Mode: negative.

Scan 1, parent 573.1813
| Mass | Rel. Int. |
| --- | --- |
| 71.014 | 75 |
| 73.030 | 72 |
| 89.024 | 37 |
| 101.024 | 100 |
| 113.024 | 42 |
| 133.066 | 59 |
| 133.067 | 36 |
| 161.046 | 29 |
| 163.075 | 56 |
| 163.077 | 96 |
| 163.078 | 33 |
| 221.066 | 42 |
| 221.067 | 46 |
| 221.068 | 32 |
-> Ion formula probably C25H33O15-. Estimated probability 0.65.
Annotated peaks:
  71.014 C3H3O2-
  73.030 C3H5O2-
  89.024 C3H5O3-
  101.024 C4H5O3-
  113.024 C5H5O3-
  133.066 C9H9O-
  133.067 C9H9O-
  163.075 C10H11O2-
  163.077 C10H11O2-

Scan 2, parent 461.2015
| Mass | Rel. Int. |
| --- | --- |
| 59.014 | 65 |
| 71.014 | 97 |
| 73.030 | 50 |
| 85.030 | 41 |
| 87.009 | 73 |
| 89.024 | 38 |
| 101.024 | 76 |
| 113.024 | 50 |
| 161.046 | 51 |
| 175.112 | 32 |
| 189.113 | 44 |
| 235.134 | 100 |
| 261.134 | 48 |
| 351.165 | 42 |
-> Ion formula probably C21H33O11-. Estimated probability 0.71.
Annotated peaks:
  59.014 C2H3O2-
  71.014 C3H3O2-
  73.030 C3H5O2-
  85.030 C4H5O2-
  87.009 C3H3O3-
  89.024 C3H5O3-
  101.024 C4H5O3-
  113.024 C5H5O3-
  175.112 C12H15O-
  189.113 C9H17O4-
  235.134 C14H19O3-
  261.134 C12H21O6-
  351.165 C15H27O9-

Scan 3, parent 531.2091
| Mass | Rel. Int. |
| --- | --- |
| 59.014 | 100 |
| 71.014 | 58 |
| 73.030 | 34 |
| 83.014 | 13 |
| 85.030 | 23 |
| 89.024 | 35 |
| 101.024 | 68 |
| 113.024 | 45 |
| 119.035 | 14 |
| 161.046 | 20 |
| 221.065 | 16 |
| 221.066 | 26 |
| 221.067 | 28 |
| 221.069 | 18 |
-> Ion formula probably C24H35O13-. Estimated probability 0.67.
Annotated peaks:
  59.014 C2H3O2-
  71.014 C3H3O2-
  73.030 C3H5O2-
  83.014 C4H3O2-
  85.030 C4H5O2-
  89.024 C3H5O3-
  101.024 C4H5O3-
  113.024 C5H5O3-
  119.035 C4H7O4-

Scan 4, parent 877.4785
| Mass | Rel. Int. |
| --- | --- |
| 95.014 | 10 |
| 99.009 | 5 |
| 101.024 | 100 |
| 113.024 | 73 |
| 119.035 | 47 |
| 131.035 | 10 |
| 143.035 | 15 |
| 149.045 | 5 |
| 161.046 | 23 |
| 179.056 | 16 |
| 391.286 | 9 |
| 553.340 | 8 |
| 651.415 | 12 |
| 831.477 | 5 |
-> Ion formula probably C43H73O18-. Estimated probability 0.58.
Annotated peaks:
  95.014 C5H3O2-
  99.009 C4H3O3-
  101.024 C4H5O3-
  113.024 C5H5O3-
  119.035 C4H7O4-
  391.286 C24H39O4-
  553.340 C30H49O9-
  651.415 C36H59O10-
  831.477 C42H71O16- loss of CH2O2

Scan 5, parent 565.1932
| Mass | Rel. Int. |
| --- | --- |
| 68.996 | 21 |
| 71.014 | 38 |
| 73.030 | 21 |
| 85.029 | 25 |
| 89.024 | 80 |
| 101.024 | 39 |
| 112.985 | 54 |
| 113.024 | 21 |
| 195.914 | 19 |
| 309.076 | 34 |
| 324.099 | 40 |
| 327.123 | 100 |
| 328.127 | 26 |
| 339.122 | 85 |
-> Ion formula probably C27H33O13-. Estimated probability 0.61.
Annotated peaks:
  71.014 C3H3O2-
  73.030 C3H5O2-
  85.029 C4H5O2-
  89.024 C3H5O3-
  101.024 C4H5O3-
  113.024 C5H5O3-
  309.076 C18H13O5-
  327.123 C19H19O5-
  339.122 C20H19O5-
Chance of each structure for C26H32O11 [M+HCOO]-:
  0.14 COc1ccc(-c2cc3cc(C(O)CCOC4OC(CO)C(O)C(O)C4O)cc(OC)c3o2)cc1OC
  0.04 COc1cc(-c2oc3c(OC)cc(CCCO)cc3c2COC2OC(CO)C(O)C(O)C2O)ccc1O
  0.82 none of these

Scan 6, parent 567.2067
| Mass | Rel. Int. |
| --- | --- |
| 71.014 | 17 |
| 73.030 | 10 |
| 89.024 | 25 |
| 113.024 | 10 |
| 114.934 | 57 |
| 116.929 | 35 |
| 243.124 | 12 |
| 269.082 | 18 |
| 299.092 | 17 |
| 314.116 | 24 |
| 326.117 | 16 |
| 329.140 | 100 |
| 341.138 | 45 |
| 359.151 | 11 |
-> Ion formula probably C27H35O13-. Estimated probability 0.60.
Annotated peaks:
  71.014 C3H3O2-
  73.030 C3H5O2-
  89.024 C3H5O3-
  113.024 C5H5O3-
  243.124 C12H19O5-
  269.082 C16H13O4-
  299.092 C17H15O5-
  329.140 C19H21O5-
  341.138 C20H21O5-
  359.151 C20H23O6-

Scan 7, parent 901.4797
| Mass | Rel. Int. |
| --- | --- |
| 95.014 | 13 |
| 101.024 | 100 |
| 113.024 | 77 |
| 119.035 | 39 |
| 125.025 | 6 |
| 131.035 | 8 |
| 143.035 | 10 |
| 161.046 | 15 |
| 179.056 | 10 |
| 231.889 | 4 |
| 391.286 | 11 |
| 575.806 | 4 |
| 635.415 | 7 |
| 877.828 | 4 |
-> Ion formula probably C45H73O18-. Estimated probability 0.59.
Annotated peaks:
  95.014 C5H3O2-
  101.024 C4H5O3-
  113.024 C5H5O3-
  119.035 C4H7O4-
  125.025 C6H5O3-
  391.286 C24H39O4-
  635.415 C36H59O9-

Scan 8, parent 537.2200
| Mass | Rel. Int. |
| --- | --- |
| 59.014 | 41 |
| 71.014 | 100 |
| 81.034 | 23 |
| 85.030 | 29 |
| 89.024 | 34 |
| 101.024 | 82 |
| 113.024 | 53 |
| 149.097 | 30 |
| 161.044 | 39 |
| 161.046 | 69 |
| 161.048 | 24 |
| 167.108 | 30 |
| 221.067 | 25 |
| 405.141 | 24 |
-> Ion formula probably C23H37O14-. Estimated probability 0.63.
Annotated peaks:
  59.014 C2H3O2-
  71.014 C3H3O2-
  81.034 C5H5O-
  85.030 C4H5O2-
  89.024 C3H5O3-
  101.024 C4H5O3-
  113.024 C5H5O3-
  149.097 C10H13O-
  167.108 C10H15O2-
  405.141 C17H25O11-

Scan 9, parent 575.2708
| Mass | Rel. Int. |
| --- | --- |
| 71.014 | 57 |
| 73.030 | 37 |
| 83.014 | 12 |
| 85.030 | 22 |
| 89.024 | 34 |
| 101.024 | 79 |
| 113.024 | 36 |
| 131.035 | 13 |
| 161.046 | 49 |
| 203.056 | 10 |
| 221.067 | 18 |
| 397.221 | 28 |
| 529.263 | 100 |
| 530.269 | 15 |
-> Ion formula probably C27H43O13-. Estimated probability 0.63.
Annotated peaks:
  71.014 C3H3O2-
  73.030 C3H5O2-
  83.014 C4H3O2-
  85.030 C4H5O2-
  89.024 C3H5O3-
  101.024 C4H5O3-
  113.024 C5H5O3-
  203.056 C8H11O6-
  397.221 C21H33O7-
  529.263 C26H41O11- loss of CH2O2

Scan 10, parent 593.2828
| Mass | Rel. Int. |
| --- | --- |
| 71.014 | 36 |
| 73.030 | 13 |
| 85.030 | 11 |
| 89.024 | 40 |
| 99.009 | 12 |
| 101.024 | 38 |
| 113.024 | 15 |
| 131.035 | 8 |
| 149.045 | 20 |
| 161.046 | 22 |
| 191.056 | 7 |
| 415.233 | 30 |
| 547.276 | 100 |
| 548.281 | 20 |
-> Ion formula probably C27H45O14-. Estimated probability 0.54.
Annotated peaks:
  71.014 C3H3O2-
  73.030 C3H5O2-
  85.030 C4H5O2-
  89.024 C3H5O3-
  99.009 C4H3O3-
  101.024 C4H5O3-
  113.024 C5H5O3-
  191.056 C7H11O6-
  415.233 C21H35O8-
  547.276 C26H43O12- loss of CH2O2

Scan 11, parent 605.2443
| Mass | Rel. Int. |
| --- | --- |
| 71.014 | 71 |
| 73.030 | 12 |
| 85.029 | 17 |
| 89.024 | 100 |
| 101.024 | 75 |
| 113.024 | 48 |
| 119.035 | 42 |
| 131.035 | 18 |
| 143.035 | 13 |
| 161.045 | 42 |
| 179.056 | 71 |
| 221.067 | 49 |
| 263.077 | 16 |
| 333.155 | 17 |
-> Ion formula probably C27H41O15-. Estimated probability 0.58.
Annotated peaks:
  71.014 C3H3O2-
  73.030 C3H5O2-
  85.029 C4H5O2-
  89.024 C3H5O3-
  101.024 C4H5O3-
  113.024 C5H5O3-
  119.035 C4H7O4-
  263.077 C10H15O8-
  333.155 C15H25O8-

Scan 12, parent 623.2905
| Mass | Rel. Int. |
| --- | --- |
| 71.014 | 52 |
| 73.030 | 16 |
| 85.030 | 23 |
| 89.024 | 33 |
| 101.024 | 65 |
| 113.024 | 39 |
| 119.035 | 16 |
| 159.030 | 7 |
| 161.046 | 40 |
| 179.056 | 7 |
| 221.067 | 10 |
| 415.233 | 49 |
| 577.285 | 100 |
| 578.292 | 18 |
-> Ion formula probably C28H47O15-. Estimated probability 0.60.
Annotated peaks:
  71.014 C3H3O2-
  73.030 C3H5O2-
  85.030 C4H5O2-
  89.024 C3H5O3-
  101.024 C4H5O3-
  113.024 C5H5O3-
  119.035 C4H7O4-
  415.233 C21H35O8-
  577.285 C27H45O13- loss of CH2O2

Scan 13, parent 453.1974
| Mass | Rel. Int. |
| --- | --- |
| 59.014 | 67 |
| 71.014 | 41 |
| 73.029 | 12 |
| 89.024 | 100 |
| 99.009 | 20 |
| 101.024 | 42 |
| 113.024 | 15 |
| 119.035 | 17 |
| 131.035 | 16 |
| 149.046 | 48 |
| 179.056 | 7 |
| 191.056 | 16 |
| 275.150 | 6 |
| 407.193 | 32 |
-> Ion formula probably C19H33O12-. Estimated probability 0.72.
Annotated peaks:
  59.014 C2H3O2-
  71.014 C3H3O2-
  73.029 C3H5O2-
  89.024 C3H5O3-
  99.009 C4H3O3-
  101.024 C4H5O3-
  113.024 C5H5O3-
  119.035 C4H7O4-
  191.056 C7H11O6-
  275.150 C13H23O6-
  407.193 C18H31O10- loss of CH2O2

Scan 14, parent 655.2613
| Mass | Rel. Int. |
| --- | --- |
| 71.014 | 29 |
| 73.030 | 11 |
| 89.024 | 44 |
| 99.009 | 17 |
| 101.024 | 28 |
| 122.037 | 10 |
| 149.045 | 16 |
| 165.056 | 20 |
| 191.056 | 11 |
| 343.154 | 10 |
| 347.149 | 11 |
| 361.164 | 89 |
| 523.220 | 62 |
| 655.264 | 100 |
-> Ion formula probably C31H43O15-. Estimated probability 0.60.
Annotated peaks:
  71.014 C3H3O2-
  73.030 C3H5O2-
  89.024 C3H5O3-
  99.009 C4H3O3-
  101.024 C4H5O3-
  165.056 C9H9O3-
  191.056 C7H11O6-
  343.154 C20H23O5-
  347.149 C19H23O6-
  361.164 C20H25O6-
  523.220 C26H35O11-
  655.264 C31H43O15- (precursor)

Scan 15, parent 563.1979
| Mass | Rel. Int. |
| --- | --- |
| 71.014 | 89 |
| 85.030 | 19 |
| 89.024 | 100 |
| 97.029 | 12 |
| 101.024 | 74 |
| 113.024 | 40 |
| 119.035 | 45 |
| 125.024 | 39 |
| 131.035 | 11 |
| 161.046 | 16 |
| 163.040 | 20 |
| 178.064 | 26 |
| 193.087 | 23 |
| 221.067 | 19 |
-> Ion C24H35O15-, likely [M+HCOO]- of C23H34O13; structure open. Estimated probability 0.89.
Annotated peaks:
  71.014 C3H3O2-
  85.030 C4H5O2-
  89.024 C3H5O3-
  97.029 C5H5O2-
  101.024 C4H5O3-
  113.024 C5H5O3-
  119.035 C4H7O4-
  125.024 C6H5O3-
  163.040 C9H7O3-
  193.087 C11H13O3-

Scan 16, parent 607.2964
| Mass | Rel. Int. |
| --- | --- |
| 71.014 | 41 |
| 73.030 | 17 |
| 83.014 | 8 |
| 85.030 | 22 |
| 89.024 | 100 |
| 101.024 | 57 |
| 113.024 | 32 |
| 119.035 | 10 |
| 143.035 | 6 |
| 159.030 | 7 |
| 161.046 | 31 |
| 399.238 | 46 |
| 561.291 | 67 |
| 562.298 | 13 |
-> Ion formula probably C28H47O14-. Estimated probability 0.58.
Annotated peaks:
  71.014 C3H3O2-
  73.030 C3H5O2-
  83.014 C4H3O2-
  85.030 C4H5O2-
  89.024 C3H5O3-
  101.024 C4H5O3-
  113.024 C5H5O3-
  119.035 C4H7O4-
  399.238 C21H35O7-
  561.291 C27H45O12- loss of CH2O2

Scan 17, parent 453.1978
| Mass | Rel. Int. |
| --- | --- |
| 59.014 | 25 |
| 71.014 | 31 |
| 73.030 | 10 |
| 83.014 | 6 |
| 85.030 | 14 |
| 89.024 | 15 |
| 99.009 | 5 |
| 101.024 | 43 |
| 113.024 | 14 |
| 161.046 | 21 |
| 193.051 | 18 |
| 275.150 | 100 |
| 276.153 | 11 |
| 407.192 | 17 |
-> Ion formula probably C19H33O12-. Estimated probability 0.84.
Annotated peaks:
  59.014 C2H3O2-
  71.014 C3H3O2-
  73.030 C3H5O2-
  83.014 C4H3O2-
  85.030 C4H5O2-
  89.024 C3H5O3-
  99.009 C4H3O3-
  101.024 C4H5O3-
  113.024 C5H5O3-
  193.051 C10H9O4-
  275.150 C13H23O6-
  407.192 C18H31O10- loss of CH2O2

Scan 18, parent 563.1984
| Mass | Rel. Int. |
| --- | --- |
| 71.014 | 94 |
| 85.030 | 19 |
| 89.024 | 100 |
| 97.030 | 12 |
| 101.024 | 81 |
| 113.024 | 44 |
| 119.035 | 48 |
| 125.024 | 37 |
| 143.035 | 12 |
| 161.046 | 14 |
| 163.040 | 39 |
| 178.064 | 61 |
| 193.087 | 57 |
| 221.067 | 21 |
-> Ion C24H35O15-, likely [M+HCOO]- of C23H34O13; structure open. Estimated probability 0.89.
Annotated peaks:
  71.014 C3H3O2-
  85.030 C4H5O2-
  89.024 C3H5O3-
  97.030 C5H5O2-
  101.024 C4H5O3-
  113.024 C5H5O3-
  119.035 C4H7O4-
  125.024 C6H5O3-
  163.040 C9H7O3-
  193.087 C11H13O3-

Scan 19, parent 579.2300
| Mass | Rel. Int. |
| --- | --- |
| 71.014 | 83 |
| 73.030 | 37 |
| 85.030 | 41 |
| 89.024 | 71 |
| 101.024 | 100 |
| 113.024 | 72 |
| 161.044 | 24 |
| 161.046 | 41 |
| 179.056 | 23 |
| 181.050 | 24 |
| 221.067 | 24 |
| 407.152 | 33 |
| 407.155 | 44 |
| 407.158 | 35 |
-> Ion formula probably C25H39O15-. Estimated probability 0.58.
Annotated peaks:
  71.014 C3H3O2-
  73.030 C3H5O2-
  85.030 C4H5O2-
  89.024 C3H5O3-
  101.024 C4H5O3-
  113.024 C5H5O3-
  181.050 C9H9O4-
  407.152 C17H27O11-
  407.155 C17H27O11-
  407.158 C17H27O11-

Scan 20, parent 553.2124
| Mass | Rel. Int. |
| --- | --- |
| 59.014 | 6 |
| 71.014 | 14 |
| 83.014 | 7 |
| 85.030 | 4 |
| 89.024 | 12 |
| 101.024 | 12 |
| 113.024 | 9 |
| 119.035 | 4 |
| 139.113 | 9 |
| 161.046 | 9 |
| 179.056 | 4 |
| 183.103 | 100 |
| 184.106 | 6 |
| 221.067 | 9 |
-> Ion formula probably C23H37O15-. Estimated probability 0.73.
Annotated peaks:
  59.014 C2H3O2-
  71.014 C3H3O2-
  83.014 C4H3O2-
  89.024 C3H5O3-
  101.024 C4H5O3-
  113.024 C5H5O3-
  139.113 C9H15O-
  183.103 C10H15O3-
Chance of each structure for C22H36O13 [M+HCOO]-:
  0.14 6-O-Oleuropeoylsucrose, CC(C)(O)C1CC=C(C(=O)OCC2OC(OC3(CO)OC(CO)C(O)C3O)C(O)C(O)C2O)CC1
  0.86 none of these

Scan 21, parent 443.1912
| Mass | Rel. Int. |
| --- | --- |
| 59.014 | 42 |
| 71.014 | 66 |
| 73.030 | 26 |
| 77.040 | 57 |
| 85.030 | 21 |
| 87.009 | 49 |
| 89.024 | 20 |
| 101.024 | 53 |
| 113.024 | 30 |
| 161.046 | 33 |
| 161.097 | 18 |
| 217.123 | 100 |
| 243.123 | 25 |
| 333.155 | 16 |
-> Ion formula probably C21H31O10-. Estimated probability 0.60.
Annotated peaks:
  59.014 C2H3O2-
  71.014 C3H3O2-
  73.030 C3H5O2-
  77.040 C6H5-
  85.030 C4H5O2-
  87.009 C3H3O3-
  89.024 C3H5O3-
  101.024 C4H5O3-
  113.024 C5H5O3-
  161.097 C11H13O-
  217.123 C14H17O2-
  243.123 C12H19O5-
  333.155 C15H25O8-

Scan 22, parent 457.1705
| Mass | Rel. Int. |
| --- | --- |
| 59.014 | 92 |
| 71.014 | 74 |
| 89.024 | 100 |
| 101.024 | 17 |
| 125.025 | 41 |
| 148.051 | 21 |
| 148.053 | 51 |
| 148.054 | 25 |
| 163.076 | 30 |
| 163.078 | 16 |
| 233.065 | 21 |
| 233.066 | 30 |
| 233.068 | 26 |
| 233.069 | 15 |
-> Ion C21H29O11-, likely [M-H]- of C21H30O11; structure open. Likely class: Organooxygen compounds. Estimated probability 0.90.
Annotated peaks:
  59.014 C2H3O2-
  71.014 C3H3O2-
  89.024 C3H5O3-
  101.024 C4H5O3-
  125.025 C6H5O3-
  163.076 C10H11O2-
  163.078 C10H11O2-
  233.065 C9H13O7-
  233.066 C9H13O7-
  233.068 C9H13O7-
  233.069 C9H13O7-
Chance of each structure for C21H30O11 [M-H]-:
  0.46 2-Methoxy-4-allylphenyl 6-O-apio-furanosyl-glucopyranoside, C=CCc1ccc(OC2OC(COC3OCC(O)(CO)C3O)C(O)C(O)C2O)c(OC)c1
  0.05 Gein, C=CCc1ccc(OC2OC(COC3OCC(O)C(O)C3O)C(O)C(O)C2O)c(OC)c1
  0.49 none of these

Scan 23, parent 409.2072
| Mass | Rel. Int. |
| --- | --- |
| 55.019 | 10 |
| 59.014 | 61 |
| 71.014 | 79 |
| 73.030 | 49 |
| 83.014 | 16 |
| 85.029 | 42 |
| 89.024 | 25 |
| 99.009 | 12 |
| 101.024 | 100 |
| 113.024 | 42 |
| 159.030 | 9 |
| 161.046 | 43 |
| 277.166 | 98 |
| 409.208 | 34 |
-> Ion formula probably C18H33O10-. Estimated probability 0.62.
Annotated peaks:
  55.019 C3H3O-
  59.014 C2H3O2-
  71.014 C3H3O2-
  73.030 C3H5O2-
  83.014 C4H3O2-
  85.029 C4H5O2-
  89.024 C3H5O3-
  99.009 C4H3O3-
  101.024 C4H5O3-
  113.024 C5H5O3-
  277.166 C13H25O6-
  409.208 C18H33O10- (precursor)

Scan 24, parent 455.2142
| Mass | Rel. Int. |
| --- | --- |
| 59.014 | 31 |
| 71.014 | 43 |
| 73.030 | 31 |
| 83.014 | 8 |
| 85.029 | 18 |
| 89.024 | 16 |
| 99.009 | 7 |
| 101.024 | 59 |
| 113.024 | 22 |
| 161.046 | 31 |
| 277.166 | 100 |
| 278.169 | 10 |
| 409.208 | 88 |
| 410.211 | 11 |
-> Ion formula probably C19H35O12-. Estimated probability 0.58.
Annotated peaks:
  59.014 C2H3O2-
  71.014 C3H3O2-
  73.030 C3H5O2-
  83.014 C4H3O2-
  85.029 C4H5O2-
  89.024 C3H5O3-
  99.009 C4H3O3-
  101.024 C4H5O3-
  113.024 C5H5O3-
  277.166 C13H25O6-
  409.208 C18H33O10- loss of CH2O2

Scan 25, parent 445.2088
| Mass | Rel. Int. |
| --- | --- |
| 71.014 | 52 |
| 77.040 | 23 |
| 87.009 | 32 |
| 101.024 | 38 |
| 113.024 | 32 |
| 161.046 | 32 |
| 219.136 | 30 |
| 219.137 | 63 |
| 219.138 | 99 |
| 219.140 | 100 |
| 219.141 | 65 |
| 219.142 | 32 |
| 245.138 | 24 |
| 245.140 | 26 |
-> Ion formula probably C21H33O10-. Estimated probability 0.60.
Annotated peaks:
  71.014 C3H3O2-
  77.040 C6H5-
  87.009 C3H3O3-
  101.024 C4H5O3-
  113.024 C5H5O3-
  219.137 C14H19O2-
  219.138 C14H19O2-
  219.140 C14H19O2-
  219.141 C14H19O2-
  245.138 C12H21O5-
  245.140 C12H21O5-

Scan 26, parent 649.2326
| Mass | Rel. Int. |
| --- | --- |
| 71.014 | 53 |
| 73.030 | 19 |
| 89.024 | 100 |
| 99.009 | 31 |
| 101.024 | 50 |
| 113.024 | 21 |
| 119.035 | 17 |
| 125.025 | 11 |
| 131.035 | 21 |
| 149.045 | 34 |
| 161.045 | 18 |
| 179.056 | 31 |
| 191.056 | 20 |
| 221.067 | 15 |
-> Ion formula probably C28H41O17-. Estimated probability 0.60.
Annotated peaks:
  71.014 C3H3O2-
  73.030 C3H5O2-
  89.024 C3H5O3-
  99.009 C4H3O3-
  101.024 C4H5O3-
  113.024 C5H5O3-
  119.035 C4H7O4-
  125.025 C6H5O3-
  191.056 C7H11O6-

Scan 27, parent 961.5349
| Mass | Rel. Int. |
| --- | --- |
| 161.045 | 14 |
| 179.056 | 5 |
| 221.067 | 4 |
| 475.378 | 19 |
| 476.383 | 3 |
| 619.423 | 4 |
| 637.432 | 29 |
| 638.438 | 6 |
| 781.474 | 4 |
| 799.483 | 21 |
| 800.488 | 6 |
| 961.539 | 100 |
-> Ion formula probably C48H81O19-. Estimated probability 0.79.
Annotated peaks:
  475.378 C30H51O4-
  619.423 C36H59O8-
  637.432 C36H61O9-
  781.474 C42H69O13-
  799.483 C42H71O14-
  961.539 C48H81O19- (precursor)
Chance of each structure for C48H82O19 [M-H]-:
  0.10 Mogroside III, CC(CCC(OC1OC(COC2OC(CO)C(O)C(O)C2O)C(O)C(O)C1O)C(C)(C)O)C1CCC2(C)C3CC=C4C(CCC(OC5OC(CO)C(O)C(O)C5O)C4(C)C)C3(C)C(O)CC12C
  0.08 Mogroside III-A1, CC(CCC(OC1OC(COC2OC(CO)C(O)C(O)C2O)C(O)C(O)C1OC1OC(CO)C(O)C(O)C1O)C(C)(C)O)C1CCC2(C)C3CC=C4C(CCC(O)C4(C)C)C3(C)C(O)CC12C
  0.82 none of these

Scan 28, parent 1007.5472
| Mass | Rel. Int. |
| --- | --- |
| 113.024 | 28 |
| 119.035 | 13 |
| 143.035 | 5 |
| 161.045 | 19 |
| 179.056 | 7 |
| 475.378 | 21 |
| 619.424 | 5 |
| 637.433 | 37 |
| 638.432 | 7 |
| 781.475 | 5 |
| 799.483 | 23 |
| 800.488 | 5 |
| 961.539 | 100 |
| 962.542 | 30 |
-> Ion formula probably C49H83O21-. This ion alone may not settle the call. Estimated probability 0.77.
Annotated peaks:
  113.024 C5H5O3-
  119.035 C4H7O4-
  475.378 C30H51O4-
  619.424 C36H59O8-
  637.433 C36H61O9-
  799.483 C42H71O14-
  961.539 C48H81O19- loss of CH2O2

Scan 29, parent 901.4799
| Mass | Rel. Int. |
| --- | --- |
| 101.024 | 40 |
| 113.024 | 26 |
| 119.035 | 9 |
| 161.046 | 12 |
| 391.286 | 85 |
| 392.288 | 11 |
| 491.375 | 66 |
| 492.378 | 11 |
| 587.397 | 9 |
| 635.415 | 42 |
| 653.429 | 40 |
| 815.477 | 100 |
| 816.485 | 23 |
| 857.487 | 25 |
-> Ion formula probably C45H73O18-. Estimated probability 0.63.
Annotated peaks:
  101.024 C4H5O3-
  113.024 C5H5O3-
  119.035 C4H7O4-
  391.286 C24H39O4-
  491.375 C30H51O5-
  635.415 C36H59O9-
  653.429 C36H61O10-
  815.477 C42H71O15- loss of C3H2O3
  857.487 C44H73O16- loss of CO2
